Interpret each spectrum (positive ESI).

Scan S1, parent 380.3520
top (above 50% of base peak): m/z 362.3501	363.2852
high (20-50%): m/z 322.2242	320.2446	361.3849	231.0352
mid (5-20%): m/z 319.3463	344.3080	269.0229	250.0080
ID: Ion formula probably C22H47NNaO2+. Another ion of the same compound would help confirm this. Some main peaks are unassigned, so the spectrum may be mixed. It comes off at 30.2 min.

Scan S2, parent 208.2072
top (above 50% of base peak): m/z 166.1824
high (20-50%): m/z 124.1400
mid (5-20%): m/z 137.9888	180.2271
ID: Ion formula probably C14H26N+. Some main peaks are unassigned, so the spectrum may be mixed. It comes off at 30.2 min.

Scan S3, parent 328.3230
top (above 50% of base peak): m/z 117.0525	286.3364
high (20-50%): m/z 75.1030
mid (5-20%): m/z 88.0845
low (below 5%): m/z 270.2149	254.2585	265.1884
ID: Ion formula probably C20H42NO2+. Some main peaks are unassigned, so the spectrum may be mixed. It comes off at 30.1 min.

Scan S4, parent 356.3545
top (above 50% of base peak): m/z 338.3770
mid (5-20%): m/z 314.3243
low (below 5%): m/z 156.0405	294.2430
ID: Composition C22H46NO2+; not identified further. Some main peaks are unassigned, so the spectrum may be mixed. It comes off at 30.2 min.

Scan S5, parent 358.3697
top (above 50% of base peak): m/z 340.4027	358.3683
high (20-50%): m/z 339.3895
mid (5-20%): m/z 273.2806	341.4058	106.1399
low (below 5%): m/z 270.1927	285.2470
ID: Ion formula probably C22H48NO2+. Some main peaks are unassigned, so the spectrum may be mixed. It comes off at 29.9 min.

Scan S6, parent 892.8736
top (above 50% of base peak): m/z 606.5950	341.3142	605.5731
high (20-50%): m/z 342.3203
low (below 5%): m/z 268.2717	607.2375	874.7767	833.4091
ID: Ion formula probably C57H114NO5+. It comes off at 30.0 min.

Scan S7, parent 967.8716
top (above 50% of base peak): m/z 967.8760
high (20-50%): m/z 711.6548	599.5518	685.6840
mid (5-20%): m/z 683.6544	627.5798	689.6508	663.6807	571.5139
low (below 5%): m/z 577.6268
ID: Ion formula probably C61H116NaO6+. Another ion of the same compound would help confirm this. It comes off at 30.1 min.

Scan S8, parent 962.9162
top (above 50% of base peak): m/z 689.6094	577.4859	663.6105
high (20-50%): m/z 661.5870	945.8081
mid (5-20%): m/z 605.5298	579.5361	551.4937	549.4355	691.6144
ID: Ion formula probably C61H120NO6+. Some main peaks are unassigned, so the spectrum may be mixed. It comes off at 30.1 min.

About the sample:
Species: Homo sapiens
Mass spectrometer: LTQ Orbitrap Velos
This injection: time: 48 h; treatment: viral protein orf8 plasmid; strain: HEK293T; material: cells
Project: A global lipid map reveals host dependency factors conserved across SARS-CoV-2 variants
